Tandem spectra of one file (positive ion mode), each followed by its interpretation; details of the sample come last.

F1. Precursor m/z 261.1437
84.0446 53 C4H6NO+ (loss of C7H15NO4)
86.0966 100 C5H12N+ (loss of C6H9NO5)
130.0497 23 C5H8NO3+ (loss of C6H13NO2)
132.1015 81 C6H14NO2+ (loss of C5H7NO3)
154.9469 22
192.9616 22
198.1116 16 C10H16NO3+ (loss of CH5NO2)
200.9524 16
244.1184 18 C11H18NO5+ (loss of NH3)
261.1451 27 C11H21N2O5+ (precursor)
Interpretation: Tentatively gamma-Glutamylleucine, CC(C)CC(NC(=O)CCC(N)C(=O)O)C(=O)O or a related isomer (C11H20N2O5, [M+H]+). (p = 0.55).
Candidates for C11H20N2O5 [M+H]+, with the chance of each: 55% gamma-Glutamylleucine, CC(C)CC(NC(=O)CCC(N)C(=O)O)C(=O)O; 15% gamma-Glu-Ile, CCC(C)C(NC(=O)CCC(N)C(=O)O)C(=O)O; 8% 2-[[(4S)-4-amino-4-carboxybutanoyl]amino]hexanoic acid, CCCCC(NC(=O)CCC(N)C(=O)O)C(=O)O; 22% something else

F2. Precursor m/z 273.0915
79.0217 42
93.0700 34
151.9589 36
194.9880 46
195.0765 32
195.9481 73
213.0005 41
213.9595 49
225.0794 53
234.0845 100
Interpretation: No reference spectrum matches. Formula: undetermined. Small ions: 93.0700 C7H9+.

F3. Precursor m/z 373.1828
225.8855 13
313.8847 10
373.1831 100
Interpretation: Ion formula C16H30NaO8+; adduct and structure open. Another ion of the same compound would help confirm this.

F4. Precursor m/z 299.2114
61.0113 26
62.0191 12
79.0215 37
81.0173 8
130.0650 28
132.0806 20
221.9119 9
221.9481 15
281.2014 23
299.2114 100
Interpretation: Likely formula C19H26N2O ([M+H]+, ion C19H27N2O+).

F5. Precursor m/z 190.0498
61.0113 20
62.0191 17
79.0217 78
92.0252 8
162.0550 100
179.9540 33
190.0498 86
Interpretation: Tentatively Kynurenic acid, O=C(O)c1cc(=O)c2ccccc2[nH]1 (C10H7NO3, [M+H]+).

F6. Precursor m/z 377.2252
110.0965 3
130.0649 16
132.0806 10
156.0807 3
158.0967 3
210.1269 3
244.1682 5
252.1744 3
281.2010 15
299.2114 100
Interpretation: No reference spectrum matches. Tentative formulas, best first: C21H33N2O2S+ 0.34. Small ions: 132.0806 C9H10N+, 130.0649 C9H8N+. Often a marker: 130.0649 (indole methylene); isomers are possible.

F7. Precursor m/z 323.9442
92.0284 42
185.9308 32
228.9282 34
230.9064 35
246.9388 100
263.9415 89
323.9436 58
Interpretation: Likely inorganic or metal-containing ion. (p = 0.80).

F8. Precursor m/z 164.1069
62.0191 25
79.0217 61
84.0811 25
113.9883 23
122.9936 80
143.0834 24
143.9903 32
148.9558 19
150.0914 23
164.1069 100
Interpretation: Ion formula probably C10H14NO+. Some main peaks are unassigned, so the spectrum may be mixed.

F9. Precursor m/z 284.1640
189.0781 28 C11H11NO2+•
202.0861 100 C12H12NO2+ (loss of C6H10)
284.1639 90 C18H22NO2+ (precursor)
Interpretation: Ion formula C18H22NO2+; adduct and structure open. (p = 0.99).

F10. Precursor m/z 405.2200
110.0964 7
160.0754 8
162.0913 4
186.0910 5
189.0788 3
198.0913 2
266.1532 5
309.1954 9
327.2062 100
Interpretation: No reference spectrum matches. Tentative formulas, best first: C22H33N2O3S+ 0.67. The first would be C22H32N2O3S as [M+H]+. Under C22H33N2O3S+: fragment formulas: 327.2062 C20H27N2O2+, 309.1954 C20H25N2O+, 266.1532 C18H20NO+, 186.0910 C12H12NO+, 162.0913 C10H12NO+, 160.0754 C10H10NO+, 110.0964 C7H12N+.

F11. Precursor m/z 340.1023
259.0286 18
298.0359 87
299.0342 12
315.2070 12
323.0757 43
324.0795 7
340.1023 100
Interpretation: Ion formula C15H18NO8+; adduct and structure open. A better scan would help confirm this.

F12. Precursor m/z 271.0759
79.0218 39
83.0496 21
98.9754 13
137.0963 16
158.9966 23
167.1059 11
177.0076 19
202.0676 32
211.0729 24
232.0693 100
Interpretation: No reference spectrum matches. Formula: undetermined. Small ions: 137.0963 C9H13O+, 83.0496 C5H7O+.

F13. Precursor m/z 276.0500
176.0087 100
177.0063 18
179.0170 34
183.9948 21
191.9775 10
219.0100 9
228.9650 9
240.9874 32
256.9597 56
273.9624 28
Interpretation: Likely inorganic or metal-containing ion. A better scan would help confirm this. (p = 0.78).

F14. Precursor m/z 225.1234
79.0218 22
84.0813 15 C5H10N+ (loss of C6H7NO3)
92.0256 16 C6H4O+•
134.0966 100 C9H12N+ (loss of C2H5NO3)
137.0119 20
161.1075 92 C10H13N2+ (loss of CH2O2 + H2O)
165.0069 59
183.0180 24
197.1284 19 C10H17N2O2+ (loss of CO)
225.1236 16 C11H17N2O3+ (precursor)
Interpretation: Likely formula C11H16N2O3 ([M+H]+, ion C11H17N2O3+). (p = 0.84).
Candidates for C11H16N2O3 [M+H]+, with the chance of each: 52% 2-amino-6-(2-formylpyrrol-1-yl)hexanoic acid, NC(CCCCn1cccc1C=O)C(=O)O; 48% something else

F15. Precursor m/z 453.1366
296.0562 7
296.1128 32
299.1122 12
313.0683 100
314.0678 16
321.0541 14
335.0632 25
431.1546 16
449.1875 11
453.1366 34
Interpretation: Ion formula C19H26NaO11+; adduct and structure open. Another ion of the same compound would help confirm this.

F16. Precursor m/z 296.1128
79.0217 11
92.0262 14 C6H4O+•
173.0601 14 C11H9O2+ (loss of C3H9NO4)
189.0543 12 C11H9O3+ (loss of C3H9NO3)
191.0705 12 C11H11O3+ (loss of C3H7NO3)
201.0546 38 C12H9O3+ (loss of C2H9NO3)
207.0655 19 C11H11O4+ (loss of C3H7NO2)
208.0961 10 C11H14NO3+ (loss of C3H4O3)
219.0650 13 C12H11O4+ (loss of C2H7NO2)
296.1129 100 C14H18NO6+ (precursor)
Interpretation: Ion formula probably C14H18NO6+. (p = 0.58).

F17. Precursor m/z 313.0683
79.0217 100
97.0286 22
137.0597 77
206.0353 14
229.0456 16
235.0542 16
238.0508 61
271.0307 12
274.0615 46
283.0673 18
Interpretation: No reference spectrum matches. Formula: undetermined. Small ions: 137.0597 C8H9O2+, 97.0286 C5H5O2+.

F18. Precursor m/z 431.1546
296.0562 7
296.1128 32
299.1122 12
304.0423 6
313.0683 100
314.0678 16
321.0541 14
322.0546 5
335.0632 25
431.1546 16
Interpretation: Ion formula probably C19H27O11+. Another ion of the same compound would help confirm this.

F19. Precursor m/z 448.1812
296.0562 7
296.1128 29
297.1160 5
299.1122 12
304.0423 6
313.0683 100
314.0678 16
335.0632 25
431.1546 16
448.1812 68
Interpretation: Ion formula C19H30NO11+; adduct and structure open. A better scan would help confirm this.

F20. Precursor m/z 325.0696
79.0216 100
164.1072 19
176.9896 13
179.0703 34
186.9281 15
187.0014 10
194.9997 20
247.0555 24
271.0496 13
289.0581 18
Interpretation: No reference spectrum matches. Tentative formulas, best first: C10H17N2O8S+ 0.09. Small ions: 164.1072 C10H14NO+.

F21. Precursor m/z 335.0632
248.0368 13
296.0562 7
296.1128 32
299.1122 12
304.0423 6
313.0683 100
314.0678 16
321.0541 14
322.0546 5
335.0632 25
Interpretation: Likely inorganic or metal-containing ion. A better scan would help confirm this. (p = 0.78).

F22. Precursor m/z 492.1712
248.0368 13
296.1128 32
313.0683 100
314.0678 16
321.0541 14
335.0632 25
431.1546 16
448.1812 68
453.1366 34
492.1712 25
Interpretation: Ion formula C20H30NO13+; adduct and structure open. A better scan would help confirm this.

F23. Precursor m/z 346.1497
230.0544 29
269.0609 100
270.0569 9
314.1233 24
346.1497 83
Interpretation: Ion formula C15H24NO8+; adduct and structure open. A better scan would help confirm this. Some main peaks are unassigned, so the spectrum may be mixed.

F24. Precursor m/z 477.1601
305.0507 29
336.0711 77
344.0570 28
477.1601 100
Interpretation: Ion formula probably C20H29O13+. A better scan would help confirm this.

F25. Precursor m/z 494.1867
305.0507 28 C11H13O10+ (loss of C9H19NO3)
336.0711 74
344.0570 27
477.1601 97 C20H29O13+ (loss of NH3)
478.1631 22
494.1867 100 C20H32NO13+ (precursor)
Interpretation: Ion formula probably C20H32NO13+. Another ion of the same compound would help confirm this. (p = 0.83).

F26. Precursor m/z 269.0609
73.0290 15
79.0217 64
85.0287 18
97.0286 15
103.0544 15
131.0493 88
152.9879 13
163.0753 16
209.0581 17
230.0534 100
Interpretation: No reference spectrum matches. Formula: undetermined. Small ions: 103.0544 C8H7+, 97.0286 C5H5O2+, 85.0287 C4H5O2+.

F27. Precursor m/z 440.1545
146.0600 100 C9H8NO+
308.1126 4 C15H18NO6+ (loss of C5H8O4)
440.1542 17 C20H26NO10+ (precursor)
Interpretation: Ion formula probably C20H26NO10+. (p = 0.83).

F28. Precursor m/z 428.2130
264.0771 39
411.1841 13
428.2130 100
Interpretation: Ion formula C17H34NO11+; adduct and structure open. A better scan would help confirm this.

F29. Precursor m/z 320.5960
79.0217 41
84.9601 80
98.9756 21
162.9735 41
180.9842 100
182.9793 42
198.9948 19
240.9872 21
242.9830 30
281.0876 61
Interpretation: Likely inorganic or metal-containing ion. (p = 0.80).

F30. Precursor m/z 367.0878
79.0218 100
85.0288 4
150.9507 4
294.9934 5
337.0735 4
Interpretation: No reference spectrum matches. Tentative formulas, best first: C17H20ClN2O3S+ 0.09.
